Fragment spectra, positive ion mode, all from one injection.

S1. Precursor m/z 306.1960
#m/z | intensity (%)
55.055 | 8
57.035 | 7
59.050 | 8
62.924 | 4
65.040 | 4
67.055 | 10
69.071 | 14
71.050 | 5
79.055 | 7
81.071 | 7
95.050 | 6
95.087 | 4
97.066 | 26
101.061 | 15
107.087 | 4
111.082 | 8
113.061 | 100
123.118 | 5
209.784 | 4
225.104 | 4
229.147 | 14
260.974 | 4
By mass alone: 101.061 C5H9O2+, 95.050 C6H7O+, 81.071 C6H9+, 79.055 C6H7+, 69.071 C5H9+, 67.055 C5H7+, 59.050 C3H7O+, 57.035 C3H5O+, 55.055 C4H7+. Retention 323 s.

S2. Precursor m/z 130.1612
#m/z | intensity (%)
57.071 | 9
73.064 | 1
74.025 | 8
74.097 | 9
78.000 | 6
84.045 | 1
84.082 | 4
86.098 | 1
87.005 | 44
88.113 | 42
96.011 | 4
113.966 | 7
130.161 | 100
Mass differences fit C3H6 to 88.113, C4H8 to 74.097. By mass alone: 88.113 C5H14N+, 74.097 C4H12N+, 57.071 C4H9+. Retention 321 s.

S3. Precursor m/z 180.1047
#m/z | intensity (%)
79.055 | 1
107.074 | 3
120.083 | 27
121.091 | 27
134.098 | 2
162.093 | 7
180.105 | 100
Mass differences fit H2O to 162.093, C2H4O2 to 120.083. Retention 319 s.

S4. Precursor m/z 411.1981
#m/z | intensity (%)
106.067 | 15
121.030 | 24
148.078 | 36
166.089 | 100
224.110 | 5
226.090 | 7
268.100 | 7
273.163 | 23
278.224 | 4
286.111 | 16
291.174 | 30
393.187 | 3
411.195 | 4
Ion formula probably C19H32NaO8+. Another ion of the same compound would help confirm this. Some main peaks are unassigned, so the spectrum may be mixed. Retention 329 s.

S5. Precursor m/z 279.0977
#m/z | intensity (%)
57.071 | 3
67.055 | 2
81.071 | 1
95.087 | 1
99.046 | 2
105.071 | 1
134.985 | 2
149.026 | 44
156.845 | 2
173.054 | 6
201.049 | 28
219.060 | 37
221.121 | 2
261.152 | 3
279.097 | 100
Mass differences fit C6H6 to 201.049. By mass alone: 57.071 C4H9+. Retention 324 s.

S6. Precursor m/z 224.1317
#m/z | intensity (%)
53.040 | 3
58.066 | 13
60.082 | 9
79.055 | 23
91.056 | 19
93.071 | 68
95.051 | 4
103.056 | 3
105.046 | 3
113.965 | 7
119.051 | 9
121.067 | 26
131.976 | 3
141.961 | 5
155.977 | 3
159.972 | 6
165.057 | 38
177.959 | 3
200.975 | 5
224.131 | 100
Mass differences fit C3H9N to 165.057. By mass alone: 60.082 C3H10N+, 58.066 C3H8N+. Retention 320 s.

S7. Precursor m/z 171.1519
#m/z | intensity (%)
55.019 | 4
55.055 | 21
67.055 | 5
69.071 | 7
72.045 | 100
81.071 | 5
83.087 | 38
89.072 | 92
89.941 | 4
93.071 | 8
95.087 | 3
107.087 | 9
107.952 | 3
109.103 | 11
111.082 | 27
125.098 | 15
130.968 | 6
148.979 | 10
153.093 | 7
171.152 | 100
By mass alone: 89.072 C3H9N2O+, 83.087 C6H11+, 72.045 C3H6NO+, 69.071 C5H9+, 55.055 C4H7+. Retention 321 s.

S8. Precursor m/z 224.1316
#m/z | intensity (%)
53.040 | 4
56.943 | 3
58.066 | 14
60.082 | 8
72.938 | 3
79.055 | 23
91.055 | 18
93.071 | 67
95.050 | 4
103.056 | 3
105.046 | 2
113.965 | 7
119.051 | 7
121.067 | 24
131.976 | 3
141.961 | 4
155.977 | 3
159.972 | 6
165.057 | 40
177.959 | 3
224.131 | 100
Mass differences fit C3H9N to 165.057. By mass alone: 60.082 C3H10N+, 58.066 C3H8N+. Retention 327 s.

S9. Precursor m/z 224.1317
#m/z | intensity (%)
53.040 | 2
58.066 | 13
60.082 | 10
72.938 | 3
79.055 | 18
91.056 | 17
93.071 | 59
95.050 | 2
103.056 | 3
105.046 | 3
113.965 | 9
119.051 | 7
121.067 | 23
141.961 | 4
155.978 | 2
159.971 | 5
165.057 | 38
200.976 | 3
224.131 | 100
Mass differences fit C3H9N to 165.057. By mass alone: 60.082 C3H10N+, 58.066 C3H8N+. Retention 323 s.

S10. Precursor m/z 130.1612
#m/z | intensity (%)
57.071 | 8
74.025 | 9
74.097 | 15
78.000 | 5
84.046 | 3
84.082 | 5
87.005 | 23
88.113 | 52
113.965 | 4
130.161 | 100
Mass differences fit C3H6 to 88.113, C4H8 to 74.097. By mass alone: 88.113 C5H14N+, 74.097 C4H12N+, 57.071 C4H9+. Retention 318 s.

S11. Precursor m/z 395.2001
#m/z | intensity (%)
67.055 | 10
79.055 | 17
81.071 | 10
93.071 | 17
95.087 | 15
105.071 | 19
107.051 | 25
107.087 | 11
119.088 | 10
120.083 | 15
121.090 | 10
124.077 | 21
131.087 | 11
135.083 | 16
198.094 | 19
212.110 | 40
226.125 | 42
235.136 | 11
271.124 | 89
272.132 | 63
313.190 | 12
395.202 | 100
By mass alone: 131.087 C10H11+, 107.087 C8H11+, 93.071 C7H9+, 81.071 C6H9+, 79.055 C6H7+, 67.055 C5H7+. Retention 322 s.

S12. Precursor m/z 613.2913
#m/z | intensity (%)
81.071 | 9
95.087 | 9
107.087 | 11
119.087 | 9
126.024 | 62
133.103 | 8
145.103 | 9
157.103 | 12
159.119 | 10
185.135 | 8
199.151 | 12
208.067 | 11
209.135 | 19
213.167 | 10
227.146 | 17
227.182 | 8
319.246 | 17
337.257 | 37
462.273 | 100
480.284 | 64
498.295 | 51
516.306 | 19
By mass alone: 81.071 C6H9+. Retention 326 s.

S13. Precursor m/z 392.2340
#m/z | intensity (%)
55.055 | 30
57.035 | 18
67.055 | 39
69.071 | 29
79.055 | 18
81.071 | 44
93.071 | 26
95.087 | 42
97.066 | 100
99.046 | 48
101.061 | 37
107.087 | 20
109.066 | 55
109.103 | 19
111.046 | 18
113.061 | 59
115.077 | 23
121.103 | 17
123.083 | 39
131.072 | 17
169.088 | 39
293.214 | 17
By mass alone: 95.087 C7H11+, 81.071 C6H9+, 79.055 C6H7+, 69.071 C5H9+, 67.055 C5H7+, 57.035 C3H5O+, 55.055 C4H7+. Retention 328 s.

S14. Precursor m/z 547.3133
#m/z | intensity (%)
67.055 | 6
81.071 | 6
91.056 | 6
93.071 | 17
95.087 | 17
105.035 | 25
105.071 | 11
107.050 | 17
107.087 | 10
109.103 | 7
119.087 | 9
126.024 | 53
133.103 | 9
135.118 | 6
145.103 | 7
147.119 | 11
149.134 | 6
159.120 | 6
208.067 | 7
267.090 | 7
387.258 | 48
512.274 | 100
Mass differences fit H2O + NH3 to 512.274. By mass alone: 135.118 C10H15+, 107.050 C7H7O+, 93.071 C7H9+, 91.056 C7H7+, 81.071 C6H9+, 67.055 C5H7+. Retention 321 s.

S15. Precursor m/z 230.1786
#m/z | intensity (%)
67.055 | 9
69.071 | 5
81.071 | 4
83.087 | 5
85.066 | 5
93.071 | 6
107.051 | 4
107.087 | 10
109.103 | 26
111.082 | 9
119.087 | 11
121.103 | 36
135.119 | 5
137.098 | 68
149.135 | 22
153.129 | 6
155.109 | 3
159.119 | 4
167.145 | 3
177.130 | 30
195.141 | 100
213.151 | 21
Mass differences fit NH3 to 213.151, H2O + NH3 to 195.141. Retention 328 s.

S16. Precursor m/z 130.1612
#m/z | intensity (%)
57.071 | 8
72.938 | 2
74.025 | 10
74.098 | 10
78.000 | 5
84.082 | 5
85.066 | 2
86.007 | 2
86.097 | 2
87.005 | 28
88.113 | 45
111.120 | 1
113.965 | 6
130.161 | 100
Mass differences fit C3H6 to 88.113, C4H8 to 74.098. By mass alone: 88.113 C5H14N+, 74.098 C4H12N+, 57.071 C4H9+. Retention 325 s.

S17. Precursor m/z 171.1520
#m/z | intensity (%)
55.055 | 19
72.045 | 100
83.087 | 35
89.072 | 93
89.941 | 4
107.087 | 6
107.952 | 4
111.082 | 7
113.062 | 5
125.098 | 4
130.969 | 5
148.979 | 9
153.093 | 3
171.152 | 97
By mass alone: 89.072 C3H9N2O+, 83.087 C6H11+, 72.045 C3H6NO+, 55.055 C4H7+. Retention 325 s.

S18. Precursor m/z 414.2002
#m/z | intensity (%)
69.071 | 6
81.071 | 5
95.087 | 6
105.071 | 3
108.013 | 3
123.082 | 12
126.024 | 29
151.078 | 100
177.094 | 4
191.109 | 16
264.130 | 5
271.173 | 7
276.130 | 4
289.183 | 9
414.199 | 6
By mass alone: 81.071 C6H9+, 69.071 C5H9+. Retention 329 s.

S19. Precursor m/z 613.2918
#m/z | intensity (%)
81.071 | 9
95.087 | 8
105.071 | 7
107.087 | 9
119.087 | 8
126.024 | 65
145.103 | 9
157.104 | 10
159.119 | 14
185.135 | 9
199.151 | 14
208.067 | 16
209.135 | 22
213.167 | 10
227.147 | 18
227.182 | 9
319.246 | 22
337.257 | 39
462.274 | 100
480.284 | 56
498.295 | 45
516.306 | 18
By mass alone: 107.087 C8H11+, 81.071 C6H9+. Retention 319 s.

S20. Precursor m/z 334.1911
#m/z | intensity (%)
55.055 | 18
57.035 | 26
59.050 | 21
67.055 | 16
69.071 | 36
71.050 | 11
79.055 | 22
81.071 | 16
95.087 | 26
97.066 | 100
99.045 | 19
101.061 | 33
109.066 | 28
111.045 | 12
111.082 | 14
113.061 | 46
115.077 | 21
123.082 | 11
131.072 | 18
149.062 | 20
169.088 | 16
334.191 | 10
By mass alone: 111.045 C6H7O2+, 99.045 C5H7O2+, 95.087 C7H11+, 81.071 C6H9+, 79.055 C6H7+, 71.050 C4H7O+, 69.071 C5H9+, 67.055 C5H7+, 59.050 C3H7O+, 57.035 C3H5O+, 55.055 C4H7+. Retention 327 s.

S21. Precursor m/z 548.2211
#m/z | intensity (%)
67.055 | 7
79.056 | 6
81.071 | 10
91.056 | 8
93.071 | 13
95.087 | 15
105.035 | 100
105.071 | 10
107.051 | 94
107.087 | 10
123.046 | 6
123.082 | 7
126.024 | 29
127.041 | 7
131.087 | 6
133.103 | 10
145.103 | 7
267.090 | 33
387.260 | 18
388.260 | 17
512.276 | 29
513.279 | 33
By mass alone: 123.082 C8H11O+, 93.071 C7H9+, 81.071 C6H9+, 79.056 C6H7+, 67.055 C5H7+. Retention 321 s.

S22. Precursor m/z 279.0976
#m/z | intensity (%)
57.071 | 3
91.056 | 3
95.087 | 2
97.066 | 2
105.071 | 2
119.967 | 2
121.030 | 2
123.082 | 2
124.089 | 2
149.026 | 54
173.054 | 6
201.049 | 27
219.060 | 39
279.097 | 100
Mass differences fit C6H6 to 201.049. By mass alone: 57.071 C4H9+. Retention 327 s.

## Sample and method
Organism: Mus musculus
Mass spectrometer: Q Exactive
Project: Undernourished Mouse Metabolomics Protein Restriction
